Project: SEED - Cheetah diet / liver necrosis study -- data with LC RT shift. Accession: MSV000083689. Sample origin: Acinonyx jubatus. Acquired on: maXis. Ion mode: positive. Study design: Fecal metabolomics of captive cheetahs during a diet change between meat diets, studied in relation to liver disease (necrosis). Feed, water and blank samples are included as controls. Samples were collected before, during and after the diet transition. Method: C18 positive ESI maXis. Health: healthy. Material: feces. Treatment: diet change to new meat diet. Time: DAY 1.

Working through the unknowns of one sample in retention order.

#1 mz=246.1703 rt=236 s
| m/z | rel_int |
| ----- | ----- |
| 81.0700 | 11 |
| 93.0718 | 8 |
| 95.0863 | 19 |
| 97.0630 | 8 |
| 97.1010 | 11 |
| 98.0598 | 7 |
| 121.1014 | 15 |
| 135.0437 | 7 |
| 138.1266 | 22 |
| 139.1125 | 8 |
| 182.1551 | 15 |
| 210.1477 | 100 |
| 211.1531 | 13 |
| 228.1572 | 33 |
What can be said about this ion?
Tentative composition C12H24NO4+.

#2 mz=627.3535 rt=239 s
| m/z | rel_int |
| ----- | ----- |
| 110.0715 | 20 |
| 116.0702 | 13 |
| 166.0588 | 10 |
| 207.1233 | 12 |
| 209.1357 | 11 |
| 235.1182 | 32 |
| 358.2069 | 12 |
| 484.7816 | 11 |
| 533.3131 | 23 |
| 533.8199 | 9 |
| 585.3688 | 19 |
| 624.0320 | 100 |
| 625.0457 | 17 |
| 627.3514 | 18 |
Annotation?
Fragments with one fitting formula: 116.0702 C5H10NO2+, 110.0715 C5H8N3+. No formula scored well. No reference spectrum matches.

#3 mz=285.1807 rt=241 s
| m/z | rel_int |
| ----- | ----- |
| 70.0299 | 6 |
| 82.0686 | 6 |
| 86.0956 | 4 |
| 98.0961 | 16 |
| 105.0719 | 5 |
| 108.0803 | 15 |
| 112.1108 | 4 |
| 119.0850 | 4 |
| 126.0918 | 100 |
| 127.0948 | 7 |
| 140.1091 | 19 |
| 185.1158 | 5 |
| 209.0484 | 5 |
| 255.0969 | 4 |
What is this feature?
Fragments with one fitting formula: 126.0918 C7H12NO+, 108.0803 C7H10N+, 98.0961 C6H12N+. Candidate ion formulas, none certain: C14H25N2O4+ 0.37. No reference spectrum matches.

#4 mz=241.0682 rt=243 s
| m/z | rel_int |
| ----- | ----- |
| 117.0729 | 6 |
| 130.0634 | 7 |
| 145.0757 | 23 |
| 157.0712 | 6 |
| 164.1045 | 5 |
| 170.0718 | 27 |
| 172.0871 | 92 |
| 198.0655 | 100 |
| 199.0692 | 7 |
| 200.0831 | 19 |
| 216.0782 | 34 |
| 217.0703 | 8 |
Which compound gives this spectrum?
Fragments with one fitting formula: 172.0871 C10H10N3+, 145.0757 C9H9N2+. No formula scored well. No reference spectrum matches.

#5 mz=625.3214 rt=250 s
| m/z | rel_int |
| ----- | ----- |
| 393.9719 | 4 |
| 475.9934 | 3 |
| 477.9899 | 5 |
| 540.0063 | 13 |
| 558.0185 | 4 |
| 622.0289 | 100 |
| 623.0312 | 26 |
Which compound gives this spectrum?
Tentative composition C31H46N4NaO8+. This ion alone may not settle the call. Much of the strong signal is not assigned to this ion.

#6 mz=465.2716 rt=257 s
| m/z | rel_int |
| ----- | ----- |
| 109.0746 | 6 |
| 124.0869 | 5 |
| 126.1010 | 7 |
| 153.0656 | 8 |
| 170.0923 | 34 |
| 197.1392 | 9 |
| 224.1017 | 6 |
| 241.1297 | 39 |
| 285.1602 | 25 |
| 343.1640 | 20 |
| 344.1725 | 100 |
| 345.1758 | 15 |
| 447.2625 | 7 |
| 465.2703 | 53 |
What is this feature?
Fragments with one fitting formula: 170.0923 C7H12N3O2+, 153.0656 C7H9N2O2+, 124.0869 C6H10N3+. No formula scored well. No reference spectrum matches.

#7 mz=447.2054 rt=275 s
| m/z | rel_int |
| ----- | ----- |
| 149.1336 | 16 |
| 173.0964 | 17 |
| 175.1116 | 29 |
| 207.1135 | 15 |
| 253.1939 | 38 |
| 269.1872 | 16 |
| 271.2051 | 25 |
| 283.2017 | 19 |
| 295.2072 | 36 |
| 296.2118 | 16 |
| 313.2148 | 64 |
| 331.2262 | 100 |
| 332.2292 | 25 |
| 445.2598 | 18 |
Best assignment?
No formula scored well. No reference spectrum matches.

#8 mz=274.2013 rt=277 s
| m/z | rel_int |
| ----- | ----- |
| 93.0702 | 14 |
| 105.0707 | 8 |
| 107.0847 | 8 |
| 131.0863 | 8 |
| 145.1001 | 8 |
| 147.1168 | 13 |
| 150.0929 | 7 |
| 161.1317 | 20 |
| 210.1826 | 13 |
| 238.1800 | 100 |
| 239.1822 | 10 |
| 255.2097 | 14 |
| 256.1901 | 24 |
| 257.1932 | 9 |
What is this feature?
[M+H]+ of C14H27NO4; a weak lead is O=C(O)CCCCCCCCCCC(=O)NCCO or something close to it. Confidence 0.56.
Ranked candidates for C14H27NO4 [M+H]+: O=C(O)CCCCCCCCCCC(=O)NCCO, p=56% | something else, p=44%
Annotated peaks: 93.0702: C7H9+ (loss of C7H19NO4) | 105.0707: C8H9+ (loss of C6H19NO4) | 107.0847: C8H11+ (loss of C6H17NO4) | 131.0863: C10H11+ (loss of C4H17NO4) | 147.1168: C11H15+ (loss of C3H13NO4) | 161.1317: C12H17+ (loss of C2H11NO4) | 238.1800: C14H24NO2+ (loss of 2 H2O) | 256.1901: C14H26NO3+ (loss of H2O)
